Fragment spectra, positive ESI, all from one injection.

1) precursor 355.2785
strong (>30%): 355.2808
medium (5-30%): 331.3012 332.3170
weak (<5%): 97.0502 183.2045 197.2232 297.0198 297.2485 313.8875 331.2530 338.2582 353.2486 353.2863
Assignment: Ion formula probably C19H40NaO4+. Another ion of the same compound would help confirm this. Elutes at 6.9 min.

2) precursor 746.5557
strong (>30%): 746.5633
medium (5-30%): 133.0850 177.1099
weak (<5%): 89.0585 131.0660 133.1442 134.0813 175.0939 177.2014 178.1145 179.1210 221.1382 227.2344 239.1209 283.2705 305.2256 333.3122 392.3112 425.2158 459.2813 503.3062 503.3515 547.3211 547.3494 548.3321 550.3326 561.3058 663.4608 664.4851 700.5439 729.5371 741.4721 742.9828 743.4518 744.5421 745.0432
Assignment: Ion formula probably C37H80NO13+. This scan alone may not settle the call. Elutes at 6.8 min.
Candidates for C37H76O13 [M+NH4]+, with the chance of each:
- CCCCCCCCCCCCCOCCOCCOCCOCCOCCOCCOCCOCCOCCOCCOCCOCCO: 0.19
- CC(C)CCCCCCCCCCOCCOCCOCCOCCOCCOCCOCCOCCOCCOCCOCCOCCO: 0.09
- not listed: 0.72
Peak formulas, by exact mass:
- m/z 746.5633 C37H80NO13+ (precursor)
- m/z 729.5371 C37H77O13+ (NH3 lost)
- m/z 548.3321 C23H50NO13+ (C14H30 lost)
- m/z 503.3062 C22H47O12+
- m/z 459.2813 C20H43O11+
- m/z 333.3122 C23H41O+
- m/z 305.2256 C23H29+
- m/z 227.2344 C15H31O+
- m/z 221.1382 C10H21O5+
- m/z 177.1099 C8H17O4+
- m/z 133.0850 C6H13O3+
- m/z 89.0585 C4H9O2+

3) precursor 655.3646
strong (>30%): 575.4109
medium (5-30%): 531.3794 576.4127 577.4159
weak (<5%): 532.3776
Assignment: [M+Na]+ of C29H60O12S; a weak lead is CCCCCCCCCCCCCOCCOCCOCCOCCOCCOCCOCCOCCOS(=O)(=O)O or something close to it. Elutes at 6.2 min.
Candidates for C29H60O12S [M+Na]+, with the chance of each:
- CCCCCCCCCCCCCOCCOCCOCCOCCOCCOCCOCCOCCOS(=O)(=O)O: 0.53
- not listed: 0.47
Peak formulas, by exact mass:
- m/z 575.4109 C29H60NaO9+ (SO3 lost)

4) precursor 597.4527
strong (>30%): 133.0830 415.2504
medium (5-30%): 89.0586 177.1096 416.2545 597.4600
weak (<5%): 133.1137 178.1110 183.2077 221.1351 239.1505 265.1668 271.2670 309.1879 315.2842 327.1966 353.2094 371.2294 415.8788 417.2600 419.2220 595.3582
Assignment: Ion formula probably C31H65O10+. This scan alone may not settle the call. Elutes at 6.9 min.
Candidates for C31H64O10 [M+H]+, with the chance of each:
- CCCCCCCC(CCCCC)OCCOCCOCCOCCOCCOCCOCCOCCOCCO: 0.11
- CCCCCCCCCCCCCOCCOCCOCCOCCOCCOCCOCCOCCOCCO: 0.10
- not listed: 0.79
Peak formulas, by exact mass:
- m/z 597.4600 C31H65O10+ (precursor)
- m/z 415.2504 C18H39O10+ (C13H26 lost)
- m/z 371.2294 C16H35O9+
- m/z 89.0586 C4H9O2+

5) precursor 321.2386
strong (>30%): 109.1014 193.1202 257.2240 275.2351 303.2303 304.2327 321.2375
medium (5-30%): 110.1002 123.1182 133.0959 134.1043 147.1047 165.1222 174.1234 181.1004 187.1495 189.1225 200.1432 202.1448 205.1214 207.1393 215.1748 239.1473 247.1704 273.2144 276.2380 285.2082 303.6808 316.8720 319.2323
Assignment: Neutral losses: H2O to 303.2303, CH2O2 to 275.2351, CH2O2 + H2O to 257.2240. By mass alone: 123.1182 C9H15+. Tentative formulas, best first: C15H33N2O5+ (86% of fragment height). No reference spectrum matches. Elutes at 6.3 min.

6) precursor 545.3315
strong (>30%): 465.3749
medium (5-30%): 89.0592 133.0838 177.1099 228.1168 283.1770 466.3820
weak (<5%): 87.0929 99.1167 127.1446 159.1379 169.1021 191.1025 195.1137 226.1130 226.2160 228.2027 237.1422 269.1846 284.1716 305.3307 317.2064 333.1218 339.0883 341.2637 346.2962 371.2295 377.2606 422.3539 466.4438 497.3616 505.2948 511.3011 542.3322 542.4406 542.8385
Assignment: [M+H]+ of C25H52O10S; a weak lead is CCCCCCCCCCCCCOCCOCCOCCOCCOCCOCCOS(=O)(=O)O or something close to it. Another ion of the same compound would help confirm this. Elutes at 6.2 min.
Peak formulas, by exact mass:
- m/z 465.3749 C25H53O7+ (SO3 lost)
- m/z 283.1770 C12H27O7+
- m/z 177.1099 C8H17O4+
- m/z 89.0592 C4H9O2+

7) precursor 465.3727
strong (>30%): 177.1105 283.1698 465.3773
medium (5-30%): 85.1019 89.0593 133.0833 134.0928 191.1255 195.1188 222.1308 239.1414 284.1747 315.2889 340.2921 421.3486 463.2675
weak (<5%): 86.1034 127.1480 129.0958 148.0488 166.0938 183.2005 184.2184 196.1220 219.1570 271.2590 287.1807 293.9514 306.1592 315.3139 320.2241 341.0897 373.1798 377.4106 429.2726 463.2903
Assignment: Ion formula probably C25H53O7+. This scan alone may not settle the call. Elutes at 6.8 min.

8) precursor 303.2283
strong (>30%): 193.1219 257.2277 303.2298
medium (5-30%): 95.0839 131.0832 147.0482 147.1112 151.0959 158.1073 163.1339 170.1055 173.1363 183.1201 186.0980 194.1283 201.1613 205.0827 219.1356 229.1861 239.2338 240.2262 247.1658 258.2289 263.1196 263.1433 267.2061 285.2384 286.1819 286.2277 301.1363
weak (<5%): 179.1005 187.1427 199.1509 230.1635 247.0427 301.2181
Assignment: The ion is C20H31O2+. This scan alone may not settle the call. Elutes at 6.3 min.

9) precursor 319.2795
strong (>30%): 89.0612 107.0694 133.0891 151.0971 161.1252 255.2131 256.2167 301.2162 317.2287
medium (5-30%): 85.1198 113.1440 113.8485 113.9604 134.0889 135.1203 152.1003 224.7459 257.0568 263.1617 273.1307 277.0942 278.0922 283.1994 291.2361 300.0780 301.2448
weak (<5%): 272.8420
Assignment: By mass alone: 107.0694 C4H11O3+, 89.0612 C4H9O2+. Commonly read as 89.0612 (polyethylene glycol unit), though other structures fit. No formula scored well. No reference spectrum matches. Elutes at 6.7 min.

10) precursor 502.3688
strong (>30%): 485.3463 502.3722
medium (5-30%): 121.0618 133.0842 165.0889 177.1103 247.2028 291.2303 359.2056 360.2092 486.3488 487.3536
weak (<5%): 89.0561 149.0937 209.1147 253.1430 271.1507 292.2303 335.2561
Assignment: C27H52NO7+; most likely C27H48O7 as [M+NH4]+. No structure assigned. Elutes at 6.5 min.
Candidates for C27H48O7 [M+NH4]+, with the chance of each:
- CCCCCCC(C)(C)c1ccc(OCCOCCOCCOCCOCCOCCO)cc1: 0.50
- not listed: 0.50
Peak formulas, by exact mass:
- m/z 502.3722 C27H52NO7+ (precursor)
- m/z 485.3463 C27H49O7+ (NH3 lost)
- m/z 359.2056 C18H31O7+ (C9H21N lost)
- m/z 247.2028 C17H27O+
- m/z 209.1147 C12H17O3+
- m/z 165.0889 C10H13O2+

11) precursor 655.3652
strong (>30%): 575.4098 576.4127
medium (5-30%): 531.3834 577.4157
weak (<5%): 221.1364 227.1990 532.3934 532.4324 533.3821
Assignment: [M+Na]+ of C29H60O12S; a weak lead is CCCCCCCCCCCCCOCCOCCOCCOCCOCCOCCOCCOCCOS(=O)(=O)O or something close to it. Likely class: Organic sulfuric acids and derivatives. Elutes at 6.3 min.
Candidates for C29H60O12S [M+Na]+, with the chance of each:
- CCCCCCCCCCCCCOCCOCCOCCOCCOCCOCCOCCOCCOS(=O)(=O)O: 0.53
- not listed: 0.47
Peak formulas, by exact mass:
- m/z 575.4098 C29H60NaO9+ (SO3 lost)
- m/z 531.3834 C27H56NaO8+ (C2H4O4S lost)

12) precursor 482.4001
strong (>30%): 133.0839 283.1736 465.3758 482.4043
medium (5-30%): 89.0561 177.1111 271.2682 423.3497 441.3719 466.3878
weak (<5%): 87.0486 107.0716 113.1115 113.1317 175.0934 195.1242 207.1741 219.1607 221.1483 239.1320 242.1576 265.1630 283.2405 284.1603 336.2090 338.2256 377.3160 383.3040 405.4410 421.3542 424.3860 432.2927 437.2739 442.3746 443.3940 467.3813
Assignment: C25H56NO7+; most likely C25H52O7 as [M+NH4]+. No structure assigned. Likely class: Organooxygen compounds. Elutes at 6.8 min.
Candidates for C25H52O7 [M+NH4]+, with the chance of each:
- CCCCCCCCCCCCCOCCOCCOCCOCCOCCOCCO: 0.33
- CC(C)CCCCCCCCCCOCCOCCOCCOCCOCCOCCO: 0.15
- not listed: 0.52
Peak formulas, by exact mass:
- m/z 482.4043 C25H56NO7+ (precursor)
- m/z 465.3758 C25H53O7+ (NH3 lost)
- m/z 283.1736 C12H27O7+ (C13H29N lost)
- m/z 219.1607 C11H23O4+

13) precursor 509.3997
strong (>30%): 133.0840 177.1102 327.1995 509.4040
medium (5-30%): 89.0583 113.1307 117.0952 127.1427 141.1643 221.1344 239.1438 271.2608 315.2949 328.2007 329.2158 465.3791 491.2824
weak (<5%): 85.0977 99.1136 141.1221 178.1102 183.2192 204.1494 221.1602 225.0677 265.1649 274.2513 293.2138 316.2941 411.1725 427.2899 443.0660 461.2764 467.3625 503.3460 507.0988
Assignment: Ion formula probably C34H53O3+. This scan alone may not settle the call. Elutes at 6.9 min.

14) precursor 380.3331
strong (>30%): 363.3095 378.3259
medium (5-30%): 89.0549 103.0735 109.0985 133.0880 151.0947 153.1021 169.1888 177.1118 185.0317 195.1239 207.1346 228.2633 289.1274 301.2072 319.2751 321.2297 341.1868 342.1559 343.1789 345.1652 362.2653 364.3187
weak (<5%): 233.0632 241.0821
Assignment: [M+NH4]+ of C20H42O5; a weak lead is 3,6,9,12-Tetraoxatetracosan-1-ol, CCCCCCCCCCCCOCCOCCOCCOCCO or something close to it. This scan alone may not settle the call. Elutes at 6.7 min.
Candidates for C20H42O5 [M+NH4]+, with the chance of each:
- 3,6,9,12-Tetraoxatetracosan-1-ol, CCCCCCCCCCCCOCCOCCOCCOCCO: 0.56
- 2-[2-[2-[2-(10-methylundecoxy)ethoxy]ethoxy]ethoxy]ethanol, CC(C)CCCCCCCCCOCCOCCOCCOCCO: 0.06
- 2-[2-[2-[2-(3-methylundecoxy)ethoxy]ethoxy]ethoxy]ethanol, CCCCCCCCC(C)CCOCCOCCOCCOCCO: 0.03
- 2-[2-[2-[2-(9-methylundecoxy)ethoxy]ethoxy]ethoxy]ethanol, CCC(C)CCCCCCCCOCCOCCOCCOCCO: 0.03
- not listed: 0.32
Peak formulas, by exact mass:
- m/z 363.3095 C20H43O5+ (NH3 lost)
- m/z 195.1239 C8H19O5+ (C12H27N lost)
- m/z 151.0947 C6H15O4+
- m/z 103.0735 C5H11O2+

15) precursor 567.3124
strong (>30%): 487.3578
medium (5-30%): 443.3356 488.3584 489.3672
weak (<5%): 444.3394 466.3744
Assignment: [M+Na]+ of C25H52O10S; probably CCCCCCCCCCCCCOCCOCCOCCOCCOCCOCCOS(=O)(=O)O or a near isomer. Elutes at 6.2 min.
Candidates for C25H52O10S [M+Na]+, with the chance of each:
- CCCCCCCCCCCCCOCCOCCOCCOCCOCCOCCOS(=O)(=O)O: 0.72
- not listed: 0.28
Peak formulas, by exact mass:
- m/z 487.3578 C25H52NaO7+ (SO3 lost)
- m/z 443.3356 C23H48NaO6+ (C2H4O4S lost)

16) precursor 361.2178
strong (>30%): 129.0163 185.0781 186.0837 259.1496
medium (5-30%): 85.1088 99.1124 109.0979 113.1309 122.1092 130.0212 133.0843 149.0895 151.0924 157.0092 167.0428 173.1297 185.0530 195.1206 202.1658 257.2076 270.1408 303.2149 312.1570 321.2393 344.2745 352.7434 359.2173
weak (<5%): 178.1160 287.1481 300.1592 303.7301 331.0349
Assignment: The ion is C18H33O7+. This scan alone may not settle the call. Much of the strong signal is not assigned to this ion. Elutes at 6.4 min.

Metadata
Organism: Homo sapiens
Acquired on: maXis
Preparation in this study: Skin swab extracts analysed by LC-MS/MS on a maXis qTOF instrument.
Material: skin swab extract
Dataset: skin swabs
Tags: skin swabs, lesions
Repository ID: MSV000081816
